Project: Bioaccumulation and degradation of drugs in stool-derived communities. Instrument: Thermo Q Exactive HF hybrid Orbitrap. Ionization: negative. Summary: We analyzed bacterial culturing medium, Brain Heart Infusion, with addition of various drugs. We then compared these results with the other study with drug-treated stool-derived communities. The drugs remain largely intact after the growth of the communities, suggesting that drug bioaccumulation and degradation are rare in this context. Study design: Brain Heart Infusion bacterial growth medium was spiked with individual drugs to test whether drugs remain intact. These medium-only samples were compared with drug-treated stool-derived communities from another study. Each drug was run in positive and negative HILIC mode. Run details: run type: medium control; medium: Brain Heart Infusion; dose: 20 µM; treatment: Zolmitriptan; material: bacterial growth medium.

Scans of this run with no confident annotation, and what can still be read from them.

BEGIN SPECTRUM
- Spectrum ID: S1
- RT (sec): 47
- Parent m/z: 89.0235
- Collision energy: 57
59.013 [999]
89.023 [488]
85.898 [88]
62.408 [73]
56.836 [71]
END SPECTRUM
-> Ion formula probably C3H5O3-. May be an in-source fragment.
Peak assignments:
59.013 = C2H3O2- (loss of CH2O)
89.023 = C3H5O3- (precursor)

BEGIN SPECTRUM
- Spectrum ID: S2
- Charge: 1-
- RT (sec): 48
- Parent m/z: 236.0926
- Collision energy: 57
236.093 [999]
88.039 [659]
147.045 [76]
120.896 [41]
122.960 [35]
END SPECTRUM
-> Likely formula C12H15NO4 ([M-H]-, ion C12H14NO4-). Class: Carboxylic acids and derivatives.
Peak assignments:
88.039 = C3H6NO2- (loss of C9H8O2)
147.045 = C9H7O2- (loss of C3H7NO2)
236.093 = C12H14NO4- (precursor)
Candidates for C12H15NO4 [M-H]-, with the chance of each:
0.42 N-lactoyl-phenylalanine, CC(O)C(=O)NC(Cc1ccccc1)C(=O)O
0.10 2-[(2-methoxyacetyl)amino]-3-phenylpropanoic acid, COCC(=O)NC(Cc1ccccc1)C(=O)O
0.05 1-carboxyethylphenylalanine, CC(NC(Cc1ccccc1)C(=O)O)C(=O)O
0.43 none of these

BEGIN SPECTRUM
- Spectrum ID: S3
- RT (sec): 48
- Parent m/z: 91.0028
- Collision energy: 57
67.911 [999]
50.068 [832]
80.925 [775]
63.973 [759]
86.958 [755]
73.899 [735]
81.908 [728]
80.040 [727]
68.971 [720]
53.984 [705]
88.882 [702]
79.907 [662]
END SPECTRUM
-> Likely inorganic or metal-containing ion.

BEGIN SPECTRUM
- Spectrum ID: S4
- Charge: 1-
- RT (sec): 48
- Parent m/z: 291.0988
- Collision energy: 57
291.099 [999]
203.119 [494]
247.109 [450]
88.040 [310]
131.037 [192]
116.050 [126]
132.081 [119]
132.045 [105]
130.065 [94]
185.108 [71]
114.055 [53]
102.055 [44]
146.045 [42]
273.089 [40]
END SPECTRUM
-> Ion formula probably C14H15N2O5-.
Peak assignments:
88.040 = C3H6NO2-
102.055 = C4H8NO2- (loss of C10H7NO3)
114.055 = C5H8NO2- (loss of C9H7NO3)
116.050 = C8H6N- (loss of C6H9NO5)
130.065 = C9H8N- (loss of C5H7NO5)
132.045 = C8H6NO- (loss of C6H9NO4)
132.081 = C9H10N- (loss of C5H5NO5)
146.045 = C5H8NO4- (loss of C9H7NO)
185.108 = C12H13N2- (loss of C2H2O5)
203.119 = C12H15N2O- (loss of C2O4)
247.109 = C13H15N2O3- (loss of CO2)
273.089 = C14H13N2O4- (loss of H2O)
291.099 = C14H15N2O5- (precursor)

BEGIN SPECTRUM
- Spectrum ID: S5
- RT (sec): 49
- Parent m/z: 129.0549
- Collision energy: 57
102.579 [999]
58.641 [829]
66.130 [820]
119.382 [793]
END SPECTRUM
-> Ion formula probably C6H9O3-. A better scan would help confirm this. Much of the strong signal is not assigned to this ion.

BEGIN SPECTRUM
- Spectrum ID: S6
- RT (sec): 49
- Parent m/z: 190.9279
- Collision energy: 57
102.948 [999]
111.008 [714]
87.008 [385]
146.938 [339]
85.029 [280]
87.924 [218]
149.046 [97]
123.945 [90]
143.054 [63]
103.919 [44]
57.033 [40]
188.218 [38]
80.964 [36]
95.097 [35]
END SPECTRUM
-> Likely inorganic or metal-containing ion. The spectrum may be mixed.

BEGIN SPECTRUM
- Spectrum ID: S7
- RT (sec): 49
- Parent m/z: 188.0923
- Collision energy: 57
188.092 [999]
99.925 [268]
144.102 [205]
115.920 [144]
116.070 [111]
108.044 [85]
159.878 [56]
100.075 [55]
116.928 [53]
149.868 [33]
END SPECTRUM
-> Likely formula C8H15NO4 ([M-H]-, ion C8H14NO4-).

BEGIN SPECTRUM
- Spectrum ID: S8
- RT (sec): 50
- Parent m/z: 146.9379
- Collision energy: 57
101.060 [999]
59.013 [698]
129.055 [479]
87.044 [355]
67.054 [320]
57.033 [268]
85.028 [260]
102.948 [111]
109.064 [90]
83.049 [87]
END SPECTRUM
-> Likely inorganic or metal-containing ion. A better scan would help confirm this. The spectrum may be mixed.

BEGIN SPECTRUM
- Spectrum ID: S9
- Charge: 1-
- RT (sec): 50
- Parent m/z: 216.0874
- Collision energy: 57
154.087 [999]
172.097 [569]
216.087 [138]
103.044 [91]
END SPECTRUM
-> Ion formula probably C9H14NO5-.
Peak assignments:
154.087 = C8H12NO2- (loss of CH2O3)
172.097 = C8H14NO3- (loss of CO2)
216.087 = C9H14NO5- (precursor)
Candidates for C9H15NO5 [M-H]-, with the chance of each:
0.28 CJ-15, CC(C)(CO)C(O)C(=O)NC=CC(=O)O
0.12 2-(7-hydroxyazepan-2-yl)propanedioic acid, O=C(O)C(C(=O)O)C1CCCCC(O)N1
0.05 6-amino-3,3-dimethyl-2-oxoheptanedioic acid, CC(C)(CCC(N)C(=O)O)C(=O)C(=O)O
0.55 none of these

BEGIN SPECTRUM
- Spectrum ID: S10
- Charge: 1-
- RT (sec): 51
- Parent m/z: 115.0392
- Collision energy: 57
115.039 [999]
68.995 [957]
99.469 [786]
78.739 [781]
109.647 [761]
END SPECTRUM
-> Ion formula C5H7O3-; adduct and structure open. A better scan would help confirm this. Much of the strong signal is not assigned to this ion.

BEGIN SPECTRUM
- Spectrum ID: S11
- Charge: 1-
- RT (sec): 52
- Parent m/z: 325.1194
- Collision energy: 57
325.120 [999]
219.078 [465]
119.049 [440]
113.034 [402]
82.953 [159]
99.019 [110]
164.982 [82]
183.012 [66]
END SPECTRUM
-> Likely O=C1NC(Cc2ccc(O)cc2)C(=O)NC1Cc1ccc(O)cc1 or a close isomer (C18H18N2O4, [M-H]-).
Peak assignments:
99.019 = C3H3N2O2-
113.034 = C4H5N2O2-
119.049 = C8H7O-
219.078 = C11H11N2O3- (loss of C7H6O)
325.120 = C18H17N2O4- (precursor)
Candidates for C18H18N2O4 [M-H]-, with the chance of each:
0.81 O=C1NC(Cc2ccc(O)cc2)C(=O)NC1Cc1ccc(O)cc1
0.19 none of these

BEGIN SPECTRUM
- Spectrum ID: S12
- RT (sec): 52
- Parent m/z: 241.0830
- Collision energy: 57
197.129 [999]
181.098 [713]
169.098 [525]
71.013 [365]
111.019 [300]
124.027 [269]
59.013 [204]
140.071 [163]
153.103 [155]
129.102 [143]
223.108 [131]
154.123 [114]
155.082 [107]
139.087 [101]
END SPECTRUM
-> Ion formula probably C8H18O6P-. This ion alone may not settle the call. The spectrum may be mixed.

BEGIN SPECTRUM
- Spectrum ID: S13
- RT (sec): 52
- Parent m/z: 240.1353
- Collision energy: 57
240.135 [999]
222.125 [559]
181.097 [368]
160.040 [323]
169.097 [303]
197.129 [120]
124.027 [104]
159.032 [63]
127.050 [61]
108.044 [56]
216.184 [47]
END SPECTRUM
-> Tentatively CC(C)CC1NC(=O)C(CCC(N)=O)NC1=O or a related isomer (C11H19N3O3, [M-H]-).
Peak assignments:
108.044 = C6H6NO- (loss of C5H12N2O2)
127.050 = C5H7N2O2- (loss of C6H11NO)
169.097 = C8H13N2O2- (loss of C3H5NO)
181.097 = C9H13N2O2- (loss of C2H5NO)
197.129 = C10H17N2O2- (loss of HNCO)
222.125 = C11H16N3O2- (loss of H2O)
240.135 = C11H18N3O3- (precursor)
Candidates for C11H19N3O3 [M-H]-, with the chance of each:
0.56 CC(C)CC1NC(=O)C(CCC(N)=O)NC1=O
0.04 3-(5-butan-2-yl-3,6-dioxopiperazin-2-yl)propanamide, CCC(C)C1NC(=O)C(CCC(N)=O)NC1=O (in silico)
0.40 none of these

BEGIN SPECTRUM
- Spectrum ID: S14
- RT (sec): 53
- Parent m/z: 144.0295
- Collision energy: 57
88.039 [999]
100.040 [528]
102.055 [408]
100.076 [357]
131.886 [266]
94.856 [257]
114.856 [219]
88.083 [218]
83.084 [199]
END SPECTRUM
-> Ion formula probably C5H6NO4-. The spectrum may be mixed.

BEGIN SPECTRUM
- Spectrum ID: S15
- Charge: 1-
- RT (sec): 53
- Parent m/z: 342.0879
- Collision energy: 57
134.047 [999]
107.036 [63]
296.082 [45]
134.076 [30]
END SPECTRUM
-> Likely 5'-methylthioadenosine, CSCC1OC(n2cnc3c(N)ncnc32)C(O)C1O (C11H15N5O3S, [M+HCOO]-).
Peak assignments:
296.082 = C11H14N5O3S- (loss of CH2O2)
Candidates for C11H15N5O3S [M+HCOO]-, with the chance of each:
0.85 5'-methylthioadenosine, CSCC1OC(n2cnc3c(N)ncnc32)C(O)C1O
0.15 none of these

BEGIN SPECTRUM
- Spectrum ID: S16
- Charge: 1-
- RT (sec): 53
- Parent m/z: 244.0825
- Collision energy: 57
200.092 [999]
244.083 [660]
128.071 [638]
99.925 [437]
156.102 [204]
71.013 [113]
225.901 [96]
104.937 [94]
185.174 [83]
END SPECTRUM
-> Ion formula probably C10H14NO6-.
Peak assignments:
71.013 = C3H3O2- (loss of C7H11NO4)
128.071 = C6H10NO2- (loss of C4H4O4)
156.102 = C8H14NO2- (loss of C2O4)
200.092 = C9H14NO4- (loss of CO2)
244.083 = C10H14NO6- (precursor)

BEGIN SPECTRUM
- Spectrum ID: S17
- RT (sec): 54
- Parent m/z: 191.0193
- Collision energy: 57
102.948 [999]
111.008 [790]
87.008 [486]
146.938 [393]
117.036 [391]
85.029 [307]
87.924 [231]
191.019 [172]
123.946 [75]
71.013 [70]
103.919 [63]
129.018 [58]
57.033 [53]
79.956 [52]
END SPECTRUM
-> Likely Citric acid, O=C(O)CC(O)(CC(=O)O)C(=O)O (C6H8O7, [M-H]-). The spectrum may be mixed.

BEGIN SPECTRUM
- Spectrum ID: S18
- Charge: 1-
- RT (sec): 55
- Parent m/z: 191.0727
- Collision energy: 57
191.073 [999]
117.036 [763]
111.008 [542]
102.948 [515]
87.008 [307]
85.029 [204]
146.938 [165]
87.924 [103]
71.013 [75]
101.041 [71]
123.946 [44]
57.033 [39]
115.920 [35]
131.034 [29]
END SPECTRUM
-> Ion formula probably C8H15O3S-. This spectrum alone may not be enough to confirm it. The spectrum may be mixed.

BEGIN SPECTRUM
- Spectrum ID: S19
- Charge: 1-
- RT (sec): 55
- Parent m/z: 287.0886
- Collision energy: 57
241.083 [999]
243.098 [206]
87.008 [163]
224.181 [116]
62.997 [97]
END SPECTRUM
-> Ion formula probably C9H20O8P-.
Peak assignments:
87.008 = C3H3O3-
241.083 = C8H18O6P- (loss of CH2O2)
243.098 = C8H20O6P- (loss of CO2)

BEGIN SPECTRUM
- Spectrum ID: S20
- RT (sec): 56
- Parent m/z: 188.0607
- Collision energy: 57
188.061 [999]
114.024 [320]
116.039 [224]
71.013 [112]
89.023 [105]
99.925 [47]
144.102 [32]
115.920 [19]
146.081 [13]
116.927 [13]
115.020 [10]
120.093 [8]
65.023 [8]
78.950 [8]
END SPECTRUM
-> No formula scored well. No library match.

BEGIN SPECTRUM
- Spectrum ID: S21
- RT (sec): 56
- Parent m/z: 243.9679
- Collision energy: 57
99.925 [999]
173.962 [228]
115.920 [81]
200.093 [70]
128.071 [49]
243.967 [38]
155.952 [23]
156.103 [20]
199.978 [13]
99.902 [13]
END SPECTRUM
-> Likely inorganic or metal-containing ion.

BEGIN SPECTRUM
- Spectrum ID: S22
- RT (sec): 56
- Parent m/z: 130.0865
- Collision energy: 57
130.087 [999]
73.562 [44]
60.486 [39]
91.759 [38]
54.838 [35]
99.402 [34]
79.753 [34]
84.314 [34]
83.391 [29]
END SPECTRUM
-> Ion formula probably C6H12NO2-. A better scan would help confirm this.

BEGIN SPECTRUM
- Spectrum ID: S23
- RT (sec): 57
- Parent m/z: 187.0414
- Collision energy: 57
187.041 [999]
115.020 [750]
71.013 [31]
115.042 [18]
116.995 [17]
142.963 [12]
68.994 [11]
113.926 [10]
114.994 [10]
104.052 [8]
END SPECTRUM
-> Ranked ion formulas (unconfirmed): C8H11O3S- (57% of fragment height). The first would be C8H12O3S as [M-H]-. If C8H11O3S-: fragments: 115.020 C5H7OS-, 71.013 C3H3O2-. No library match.

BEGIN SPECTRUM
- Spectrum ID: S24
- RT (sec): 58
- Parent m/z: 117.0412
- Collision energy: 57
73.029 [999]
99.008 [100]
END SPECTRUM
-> Ion formula probably C2H5N4O2-. A better scan would help confirm this. The spectrum may be mixed.
Candidates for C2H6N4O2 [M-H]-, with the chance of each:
0.18 Biurea, NC(=O)NNC(N)=O
0.82 none of these

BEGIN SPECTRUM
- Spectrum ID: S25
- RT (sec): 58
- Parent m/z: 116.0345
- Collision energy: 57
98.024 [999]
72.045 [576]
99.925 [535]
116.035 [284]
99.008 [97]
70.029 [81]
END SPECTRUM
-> Neutral losses: H2O to 98.024, CO2 to 72.045. No formula scored well. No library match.

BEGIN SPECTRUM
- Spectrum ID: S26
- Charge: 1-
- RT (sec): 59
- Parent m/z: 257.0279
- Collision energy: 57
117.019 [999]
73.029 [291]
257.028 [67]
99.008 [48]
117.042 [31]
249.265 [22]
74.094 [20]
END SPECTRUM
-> Ion formula probably C10H9O8-. A better scan would help confirm this.
Peak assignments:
73.029 = C3H5O2- (loss of C7H4O6)
99.008 = C4H3O3- (loss of C6H6O5)
117.019 = C4H5O4- (loss of C6H4O4)
257.028 = C10H9O8- (precursor)

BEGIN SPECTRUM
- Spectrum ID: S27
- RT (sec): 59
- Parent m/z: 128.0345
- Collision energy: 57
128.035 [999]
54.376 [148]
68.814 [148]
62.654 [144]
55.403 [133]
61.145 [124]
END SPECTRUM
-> Ion formula C5H6NO3-; adduct and structure open. A better scan would help confirm this.

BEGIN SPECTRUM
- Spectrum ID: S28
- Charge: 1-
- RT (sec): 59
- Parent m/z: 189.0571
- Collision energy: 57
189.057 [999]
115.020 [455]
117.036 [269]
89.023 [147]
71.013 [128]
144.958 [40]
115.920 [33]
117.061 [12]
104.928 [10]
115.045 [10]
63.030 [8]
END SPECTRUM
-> Ranked ion formulas (unconfirmed): C8H13O3S- (71% of fragment height). The first would be C8H14O3S as [M-H]-. If C8H13O3S-: fragments: 117.036 C5H9OS-, 115.020 C5H7OS-, 89.023 C3H5O3-, 71.013 C3H3O2-. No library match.

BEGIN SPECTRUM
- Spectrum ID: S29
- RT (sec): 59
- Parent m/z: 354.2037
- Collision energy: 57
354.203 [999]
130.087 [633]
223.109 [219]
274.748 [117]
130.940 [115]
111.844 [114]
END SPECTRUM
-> Ion formula probably C17H28N3O5-. A better scan would help confirm this.
Peak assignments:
130.087 = C6H12NO2-
223.109 = C11H15N2O3- (loss of C6H13NO2)
354.203 = C17H28N3O5- (precursor)
